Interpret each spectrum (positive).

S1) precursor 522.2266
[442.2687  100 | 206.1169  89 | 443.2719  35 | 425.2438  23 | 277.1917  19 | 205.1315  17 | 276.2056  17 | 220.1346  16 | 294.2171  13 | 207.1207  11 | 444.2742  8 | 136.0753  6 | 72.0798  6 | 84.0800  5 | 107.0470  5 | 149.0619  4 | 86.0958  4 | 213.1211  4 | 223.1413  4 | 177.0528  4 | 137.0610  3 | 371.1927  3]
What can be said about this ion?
Losses from the precursor: SO3 to 442.2687. Small ions: 136.0753 C8H10NO+, 84.0800 C5H10N+, 72.0798 C4H10N+. No confident formula. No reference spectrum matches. RT 185 s.

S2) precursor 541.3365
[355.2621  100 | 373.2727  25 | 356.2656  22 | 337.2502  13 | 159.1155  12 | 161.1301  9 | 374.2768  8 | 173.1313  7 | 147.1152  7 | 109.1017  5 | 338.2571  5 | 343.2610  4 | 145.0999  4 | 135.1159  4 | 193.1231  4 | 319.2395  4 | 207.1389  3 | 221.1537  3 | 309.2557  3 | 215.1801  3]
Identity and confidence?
Small ions: 173.1313 C13H17+, 159.1155 C12H15+, 147.1152 C11H15+. No confident formula. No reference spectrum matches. RT 278 s.

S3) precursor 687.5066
[687.5055  100 "precursor" | 644.4613  91 "C33H68NNaO7P+ (C2H5N lost)" | 546.4862  88 | 645.4666  39 | 547.4874  31 | 564.4965  28 | 334.2702  24 | 685.4348  23 | 164.0069  12 "C2H8NNaO4P+" | 565.4894  12 | 646.4649  10 | 548.4944  10 "C33H67NNaO3+" | 304.2600  9 | 524.4915  7 | 644.3837  6 | 312.2900  5]
What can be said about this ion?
Likely the lipid PE-Cer 33:0;O3 (C35H73N2O7P, [M+Na]+). Another ion of the same compound would help confirm this. RT 535 s.

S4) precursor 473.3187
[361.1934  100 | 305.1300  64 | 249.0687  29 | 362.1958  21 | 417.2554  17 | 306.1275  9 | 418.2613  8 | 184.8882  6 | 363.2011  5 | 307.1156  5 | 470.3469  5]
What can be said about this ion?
Likely formula C29H45O3P ([M+H]+, ion C29H46O3P+). RT 542 s.

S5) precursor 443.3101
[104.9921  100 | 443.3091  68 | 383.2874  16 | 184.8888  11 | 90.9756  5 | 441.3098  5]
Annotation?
Losses from the precursor: C2H4O2 to 383.2874. Candidate ion formulas, none certain: C23H43N2O6+, score 0.14. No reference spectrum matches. RT 577 s.

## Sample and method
Source: Mus musculus
Mass spectrometer: maXis
Sample metadata: material: feces; sex: female; extract: 50% methanol; method: C18 reverse phase, positive ESI, Bruker maXis Impact; treatment: Salmonella infection; health: unhealthy (Salmonella infected); time: day 15
Title: SEED - Mouse Fecal Samples
